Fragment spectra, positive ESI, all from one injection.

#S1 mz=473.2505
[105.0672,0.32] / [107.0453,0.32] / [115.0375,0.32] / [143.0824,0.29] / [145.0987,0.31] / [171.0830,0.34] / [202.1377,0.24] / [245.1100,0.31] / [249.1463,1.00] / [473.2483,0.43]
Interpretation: Not annotated. Retention time: 5.0 min.

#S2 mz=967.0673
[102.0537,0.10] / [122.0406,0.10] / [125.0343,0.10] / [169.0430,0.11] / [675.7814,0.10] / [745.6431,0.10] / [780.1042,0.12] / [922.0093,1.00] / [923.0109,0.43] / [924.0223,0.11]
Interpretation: Precursor loses C2H7N to 922.0093. Fragments with one fitting formula: 102.0537 C4H8NO2+. Retention time: 13.5 min.

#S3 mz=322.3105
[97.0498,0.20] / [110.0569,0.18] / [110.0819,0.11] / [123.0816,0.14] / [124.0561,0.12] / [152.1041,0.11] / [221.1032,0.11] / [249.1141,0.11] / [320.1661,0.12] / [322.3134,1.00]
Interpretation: Fragments with one fitting formula: 123.0816 C8H11O+, 97.0498 C3H5N4+. Retention time: 10.1 min.

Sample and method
Organism: Porites
Instrument: maXis
Study design: Coral (Porites) samples were collected to allow 3D visualization of the coral metabolome.
Material: coral tissue
Project: 3D Coral Metabolomics
